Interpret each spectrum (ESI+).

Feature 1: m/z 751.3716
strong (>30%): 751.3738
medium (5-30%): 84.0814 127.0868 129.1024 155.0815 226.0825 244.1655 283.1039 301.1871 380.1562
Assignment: Likely formula C32H50N10O11 ([M+H]+, ion C32H51N10O11+). (p = 0.73). Elutes at 0.8 min.
Fragment ions: 751.3738: C32H51N10O11+ (precursor); 301.1871: C13H25N4O4+; 283.1039: C11H15N4O5+; 244.1655: C11H22N3O3+; 226.0825: C9H12N3O4+; 155.0815: C7H11N2O2+; 129.1024: C6H13N2O+; 127.0868: C6H11N2O+; 84.0814: C5H10N+

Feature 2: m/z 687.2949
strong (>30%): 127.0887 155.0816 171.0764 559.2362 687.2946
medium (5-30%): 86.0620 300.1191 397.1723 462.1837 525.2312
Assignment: Likely formula C27H42N8O13 ([M+H]+, ion C27H43N8O13+). Likely class: Polypeptides. (p = 0.88). Elutes at 0.8 min.
Fragment ions: 687.2946: C27H43N8O13+ (precursor); 559.2362: C22H35N6O11+; 462.1837: C17H28N5O10+; 300.1191: C12H18N3O6+; 171.0764: C7H11N2O3+; 155.0816: C7H11N2O2+

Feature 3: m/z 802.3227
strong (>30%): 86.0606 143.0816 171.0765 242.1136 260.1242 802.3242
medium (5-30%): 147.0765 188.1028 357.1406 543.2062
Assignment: Low-mass fragments fit 171.0765 C7H11N2O3+, 147.0765 C5H11N2O3+, 143.0816 C6H11N2O2+, 86.0606 C4H8NO+. Elutes at 0.9 min.

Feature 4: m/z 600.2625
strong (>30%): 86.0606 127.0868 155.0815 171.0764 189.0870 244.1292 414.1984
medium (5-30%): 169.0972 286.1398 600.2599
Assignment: Likely formula C24H37N7O11 ([M+H]+, ion C24H38N7O11+). This scan alone may not settle the call. (p = 0.87). Elutes at 0.9 min.
Fragment ions: 600.2599: C24H38N7O11+ (precursor); 286.1398: C12H20N3O5+; 244.1292: C10H18N3O4+; 189.0870: C7H13N2O4+; 171.0764: C7H11N2O3+; 169.0972: C8H13N2O2+; 155.0815: C7H11N2O2+; 127.0868: C6H11N2O+; 86.0606: C4H8NO+

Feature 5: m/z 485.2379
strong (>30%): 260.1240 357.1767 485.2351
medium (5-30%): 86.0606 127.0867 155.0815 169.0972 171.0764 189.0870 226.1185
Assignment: Likely formula C20H32N6O8 ([M+H]+, ion C20H33N6O8+). (p = 0.72). Elutes at 0.9 min.
Fragment ions: 485.2351: C20H33N6O8+ (precursor); 357.1767: C15H25N4O6+; 260.1240: C10H18N3O5+; 226.1185: C10H16N3O3+; 189.0870: C7H13N2O4+; 171.0764: C7H11N2O3+; 169.0972: C8H13N2O2+; 155.0815: C7H11N2O2+; 127.0867: C6H11N2O+; 86.0606: C4H8NO+

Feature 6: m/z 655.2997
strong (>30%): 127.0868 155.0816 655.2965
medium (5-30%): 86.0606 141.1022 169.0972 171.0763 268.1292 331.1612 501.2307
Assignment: Low-mass fragments fit 171.0763 C7H11N2O3+, 169.0972 C8H13N2O2+, 155.0816 C7H11N2O2+, 141.1022 C7H13N2O+, 127.0868 C6H11N2O+, 86.0606 C4H8NO+. Elutes at 0.9 min.

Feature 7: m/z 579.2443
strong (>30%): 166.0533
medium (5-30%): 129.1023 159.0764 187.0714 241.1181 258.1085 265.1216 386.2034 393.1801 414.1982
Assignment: Likely formula C22H38N6O10S ([M+H]+, ion C22H39N6O10S+). (p = 0.81). Elutes at 0.9 min.
Fragment ions: 414.1982: C17H28N5O7+; 393.1801: C15H29N4O6S+; 258.1085: C10H16N3O5+; 241.1181: C11H17N2O4+; 187.0714: C7H11N2O4+; 166.0533: C5H12NO3S+; 159.0764: C6H11N2O3+; 129.1023: C6H13N2O+

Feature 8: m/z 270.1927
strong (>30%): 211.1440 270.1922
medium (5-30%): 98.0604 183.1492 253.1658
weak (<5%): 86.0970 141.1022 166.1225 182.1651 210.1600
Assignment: [M+H]+ of C12H23N5O2; a weak lead is cyclo(L-Leu-Arg), CC(C)CC1NC(=O)C(CCCNC(=N)N)NC1=O or something close to it. Likely class: Carboxylic acids and derivatives. (p = 0.51). Elutes at 0.9 min.
Fragment ions: 270.1922: C12H24N5O2+ (precursor); 253.1658: C12H21N4O2+; 211.1440: C11H19N2O2+; 210.1600: C11H20N3O+; 183.1492: C10H19N2O+; 98.0604: C5H8NO+
Ranked candidates for C12H23N5O2 [M+H]+: cyclo(L-Leu-Arg), CC(C)CC1NC(=O)C(CCCNC(=N)N)NC1=O: 0.36; CCC(C)C1NC(=O)C(CCCNC(=N)N)NC1=O (in silico): 0.08; something else: 0.56

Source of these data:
Acquired on: Q Exactive
Extract: PPL SPE, acidified to pH 2
Medium: iron-supplemented medium
Run type: medium control
Project: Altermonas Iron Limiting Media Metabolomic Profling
